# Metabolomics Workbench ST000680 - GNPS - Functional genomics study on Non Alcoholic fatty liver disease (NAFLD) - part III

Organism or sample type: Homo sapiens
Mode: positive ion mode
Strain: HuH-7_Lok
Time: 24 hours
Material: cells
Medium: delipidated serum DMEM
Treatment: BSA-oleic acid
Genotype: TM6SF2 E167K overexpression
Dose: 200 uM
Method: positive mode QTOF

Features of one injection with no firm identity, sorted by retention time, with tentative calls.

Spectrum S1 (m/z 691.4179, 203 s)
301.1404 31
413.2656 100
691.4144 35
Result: The ion is C40H60NaO8+. This scan alone may not settle the call. Confidence 0.91.

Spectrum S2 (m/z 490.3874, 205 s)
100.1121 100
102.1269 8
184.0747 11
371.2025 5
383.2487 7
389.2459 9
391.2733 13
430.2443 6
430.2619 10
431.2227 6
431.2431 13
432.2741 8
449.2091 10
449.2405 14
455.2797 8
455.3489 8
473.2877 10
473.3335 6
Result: Low-mass fragments fit 102.1269 C6H16N+, 100.1121 C6H14N+. Formula candidates: C30H52NO4+ 0.10. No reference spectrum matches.

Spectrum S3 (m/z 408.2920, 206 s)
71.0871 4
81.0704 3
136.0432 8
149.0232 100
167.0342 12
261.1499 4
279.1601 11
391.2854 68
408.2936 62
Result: Tentative composition C24H42NO2S+. This scan alone may not settle the call. Some main peaks are unassigned, so the spectrum may be mixed.

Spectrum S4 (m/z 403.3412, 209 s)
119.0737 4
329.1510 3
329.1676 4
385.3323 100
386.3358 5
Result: Mass differences fit H2O to 385.3323. Formula candidates: C23H47O5+ 0.84; C24H43N4O+ 0.13. The first would be C23H46O5 as [M+H]+. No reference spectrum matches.

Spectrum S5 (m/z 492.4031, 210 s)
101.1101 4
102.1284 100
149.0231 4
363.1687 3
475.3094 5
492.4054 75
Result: Low-mass fragments fit 102.1284 C6H16N+. Formula candidates: C30H54NO4+ 0.35. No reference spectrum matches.

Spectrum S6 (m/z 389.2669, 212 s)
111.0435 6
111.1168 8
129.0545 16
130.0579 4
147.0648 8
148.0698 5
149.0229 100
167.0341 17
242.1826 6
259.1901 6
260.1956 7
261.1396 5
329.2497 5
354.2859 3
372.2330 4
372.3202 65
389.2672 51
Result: Peaks explained: 167.0341 C8H7O4+, 149.0229 C8H5O3+, 129.0545 C6H9O3+, 111.1168 C8H15+. Tentatively 2-O-(2-cyclohexylethyl) 1-O-octyl benzene-1,2-dicarboxylate, CCCCCCCCOC(=O)c1ccccc1C(=O)OCCC1CCCCC1 or a related isomer (C24H36O4, [M+H]+). Confidence 0.51.
Candidates for C24H36O4 [M+H]+, with the chance of each: 2-O-(2-cyclohexylethyl) 1-O-octyl benzene-1,2-dicarboxylate, CCCCCCCCOC(=O)c1ccccc1C(=O)OCCC1CCCCC1, p=0.14; 2-[(E)-hexadec-7-enoxy]carbonylbenzoic acid, CCCCCCCCC=CCCCCCCOC(=O)c1ccccc1C(=O)O, p=0.11; none of these, p=0.75

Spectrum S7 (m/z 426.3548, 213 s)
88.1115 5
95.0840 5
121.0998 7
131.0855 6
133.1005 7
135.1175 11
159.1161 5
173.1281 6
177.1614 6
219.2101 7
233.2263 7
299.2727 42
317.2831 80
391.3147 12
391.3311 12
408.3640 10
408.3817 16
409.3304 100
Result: Mass differences fit NH3 to 409.3304. Fragments: 409.3304 C25H45O4+, 317.2831 C22H37O+, 299.2727 C22H35+, 219.2101 C16H27+, 135.1175 C10H15+, 133.1005 C10H13+. A weak lead: MG 22:3, C25H44O4, [M+NH4]+. Confidence 0.65.

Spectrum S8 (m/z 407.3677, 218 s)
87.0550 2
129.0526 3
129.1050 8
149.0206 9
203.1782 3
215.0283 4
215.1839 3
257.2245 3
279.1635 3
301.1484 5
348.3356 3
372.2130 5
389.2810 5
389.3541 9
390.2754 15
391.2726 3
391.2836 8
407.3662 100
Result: Low-mass fragments fit 87.0550 C3H7N2O+. No formula scored well. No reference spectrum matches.

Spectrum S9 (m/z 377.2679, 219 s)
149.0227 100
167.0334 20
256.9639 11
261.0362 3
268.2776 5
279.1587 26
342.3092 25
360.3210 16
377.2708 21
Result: Fragment formulas: 279.1587 C16H23O4+, 167.0334 C8H7O4+, 149.0227 C8H5O3+. C23H37O4+; most likely C23H36O4 as [M+H]+. No structure assigned. Confidence 0.99.
Candidates for C23H36O4 [M+H]+, with the chance of each: 2-O-heptan-2-yl 1-O-octyl benzene-1,2-dicarboxylate, CCCCCCCCOC(=O)c1ccccc1C(=O)OC(C)CCCCC, p=0.21; CCCCCCCCOC(=O)c1ccccc1C(=O)OC(C)CCC(C)C, p=0.10; CCCCCCCCOC(=O)c1ccccc1C(=O)OC(C(C)C)C(C)C, p=0.05; 2-pentadecoxycarbonylbenzoic acid, CCCCCCCCCCCCCCCOC(=O)c1ccccc1C(=O)O, p=0.05; none of these, p=0.59

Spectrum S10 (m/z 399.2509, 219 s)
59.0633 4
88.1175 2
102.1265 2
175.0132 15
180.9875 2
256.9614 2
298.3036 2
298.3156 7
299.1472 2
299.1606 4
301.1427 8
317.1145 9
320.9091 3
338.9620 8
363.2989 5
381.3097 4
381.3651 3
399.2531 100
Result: Fragment formulas: 301.1427 C16H22NaO4+, 299.1606 C17H24NaO3+. Tentative composition C23H36NaO4+.

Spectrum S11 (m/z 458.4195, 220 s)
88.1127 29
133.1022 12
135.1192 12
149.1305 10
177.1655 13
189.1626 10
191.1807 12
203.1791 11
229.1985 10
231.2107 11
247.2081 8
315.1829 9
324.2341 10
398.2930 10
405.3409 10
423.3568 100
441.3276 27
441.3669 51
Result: Low-mass fragments fit 88.1127 C5H14N+. No formula scored well. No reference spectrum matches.

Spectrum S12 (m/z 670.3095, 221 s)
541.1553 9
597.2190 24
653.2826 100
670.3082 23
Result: Mass differences fit NH3 to 653.2826. Formula candidates: C32H48NO14+ 0.16. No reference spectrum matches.

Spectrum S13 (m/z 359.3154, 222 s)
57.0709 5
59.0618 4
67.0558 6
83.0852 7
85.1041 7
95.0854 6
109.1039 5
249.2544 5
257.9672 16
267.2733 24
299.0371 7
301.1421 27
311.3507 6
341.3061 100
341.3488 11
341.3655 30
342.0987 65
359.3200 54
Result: Mass differences fit H2O to 341.3061. Assigned ions: 341.3061 C21H41O3+, 95.0854 C7H11+, 83.0852 C6H11+. A weak lead: MG 18:0, C21H42O4, [M+H]+.

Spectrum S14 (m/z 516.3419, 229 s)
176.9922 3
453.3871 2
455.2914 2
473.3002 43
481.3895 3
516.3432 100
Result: Likely the lipid LPE O-20:1 (C25H52NO6P, [M+Na]+). Confidence 0.71.

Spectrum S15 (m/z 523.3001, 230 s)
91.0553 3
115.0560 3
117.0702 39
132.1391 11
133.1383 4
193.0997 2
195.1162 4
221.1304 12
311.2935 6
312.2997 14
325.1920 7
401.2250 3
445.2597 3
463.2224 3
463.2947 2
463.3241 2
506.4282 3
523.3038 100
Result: Low-mass fragments fit 132.1391 C7H18NO+, 117.0702 C9H9+. No formula scored well. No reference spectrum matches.

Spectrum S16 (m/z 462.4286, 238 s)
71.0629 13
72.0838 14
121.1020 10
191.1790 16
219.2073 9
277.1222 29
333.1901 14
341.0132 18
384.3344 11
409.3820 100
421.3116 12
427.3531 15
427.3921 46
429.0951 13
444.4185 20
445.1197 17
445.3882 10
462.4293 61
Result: Mass differences fit H2O to 444.4185, H2O + NH3 to 427.3921. Formula candidates: C30H56NO2+ 0.79. The first would be C30H55NO2 as [M+H]+. If C30H56NO2+: assigned ions: 444.4185 C30H54NO+, 427.3921 C30H51O+, 409.3820 C30H49+, 191.1790 C14H23+, 121.1020 C9H13+. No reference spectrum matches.

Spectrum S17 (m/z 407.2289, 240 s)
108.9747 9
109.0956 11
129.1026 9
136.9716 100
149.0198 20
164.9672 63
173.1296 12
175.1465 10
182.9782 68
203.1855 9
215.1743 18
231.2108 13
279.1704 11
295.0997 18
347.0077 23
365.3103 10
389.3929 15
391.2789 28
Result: C20H39O4S2+; most likely C20H38O4S2 as [M+H]+. No structure assigned. This scan alone may not settle the call. Confidence 0.73.
Candidates for C20H38O4S2 [M+H]+, with the chance of each: CCCCC(CC)COC(=O)CSSCC(=O)OCC(CC)CCCC, p=0.32; CCC(C)C(C)CCOC(=O)CSSCC(=O)OCCC(C)C(C)CC, p=0.03; none of these, p=0.65

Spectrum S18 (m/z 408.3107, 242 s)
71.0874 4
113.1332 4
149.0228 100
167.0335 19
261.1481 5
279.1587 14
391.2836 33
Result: Mass differences fit NH3 to 391.2836. Peaks explained: 391.2836 C24H39O4+, 279.1587 C16H23O4+, 167.0335 C8H7O4+, 149.0228 C8H5O3+, 113.1332 C8H17+. C24H42NO4+; most likely C24H38O4 as [M+NH4]+. No structure assigned. Likely class: Benzene and substituted derivatives. Confidence 0.87.
Candidates for C24H38O4 [M+NH4]+, with the chance of each: Bis(2-ethylhexyl) terephthalate, CCCCC(CC)COC(=O)c1ccc(C(=O)OCC(CC)CCCC)cc1, p=0.30; bis(2-ethylhexyl) benzene-1,3-dicarboxylate, CCCCC(CC)COC(=O)c1cccc(C(=O)OCC(CC)CCCC)c1, p=0.09; dioctyl benzene-1,4-dicarboxylate, CCCCCCCCOC(=O)c1ccc(C(=O)OCCCCCCCC)cc1, p=0.06; bis(6-methylheptyl) benzene-1,3-dicarboxylate, CC(C)CCCCCOC(=O)c1cccc(C(=O)OCCCCCC(C)C)c1, p=0.04; dioctyl benzene-1,3-dicarboxylate, CCCCCCCCOC(=O)c1cccc(C(=O)OCCCCCCCC)c1, p=0.04; none of these, p=0.47

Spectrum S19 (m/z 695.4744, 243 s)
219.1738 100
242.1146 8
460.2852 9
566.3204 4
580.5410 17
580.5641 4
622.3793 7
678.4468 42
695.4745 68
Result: Mass differences fit NH3 to 678.4468. Peaks explained: 678.4468 C40H60N3O6+, 566.3204 C32H44N3O6+, 460.2852 C30H38NO3+, 219.1738 C15H23O+. Tentative composition C40H63N4O6+. Confidence 0.67.

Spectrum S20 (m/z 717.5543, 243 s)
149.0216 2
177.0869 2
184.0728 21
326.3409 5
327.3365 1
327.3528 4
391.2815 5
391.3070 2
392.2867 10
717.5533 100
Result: Fragment formulas: 327.3365 C20H43N2O+, 326.3409 C21H44NO+, 184.0728 C5H15NO4P+, 177.0869 C6H13N2O4+. A weak lead: SM 34:2;O3, C39H77N2O7P, [M+H]+. Confidence 0.63.

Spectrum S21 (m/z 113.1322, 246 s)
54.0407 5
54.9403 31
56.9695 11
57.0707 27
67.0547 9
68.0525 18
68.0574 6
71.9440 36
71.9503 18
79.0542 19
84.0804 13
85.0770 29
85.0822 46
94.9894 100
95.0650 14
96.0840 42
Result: Mass differences fit C4H8 to 57.0707. Low-mass fragments fit 57.0707 C4H9+. No formula scored well. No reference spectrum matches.

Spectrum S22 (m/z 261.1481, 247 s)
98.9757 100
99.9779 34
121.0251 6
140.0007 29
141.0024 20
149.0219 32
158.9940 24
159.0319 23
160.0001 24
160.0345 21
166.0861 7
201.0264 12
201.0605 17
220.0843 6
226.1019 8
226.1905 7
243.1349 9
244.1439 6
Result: Tentative composition C16H21O3+. This scan alone may not settle the call.

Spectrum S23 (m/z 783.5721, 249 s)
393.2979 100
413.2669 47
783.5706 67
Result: C46H80NaO8+; most likely C46H80O8 as [M+Na]+. No structure assigned. Confidence 0.83.

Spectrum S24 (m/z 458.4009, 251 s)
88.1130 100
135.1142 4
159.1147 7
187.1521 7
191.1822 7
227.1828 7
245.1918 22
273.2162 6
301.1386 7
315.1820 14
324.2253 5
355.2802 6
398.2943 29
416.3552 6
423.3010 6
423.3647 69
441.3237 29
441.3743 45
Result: Mass differences fit NH3 to 441.3743, H2O + NH3 to 423.3647. The ion is C30H52NO2+. This scan alone may not settle the call. Confidence 0.95.

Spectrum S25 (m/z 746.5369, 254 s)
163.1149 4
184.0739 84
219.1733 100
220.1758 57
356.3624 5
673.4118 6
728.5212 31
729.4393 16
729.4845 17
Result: Fragment formulas: 728.5212 C40H75NO8P+, 219.1733 C15H23O+, 184.0739 C5H15NO4P+. C40H77NO9P+; most likely C40H76NO9P as [M+H]+. No structure assigned. Likely class: Glycerophospholipids. Confidence 0.75.
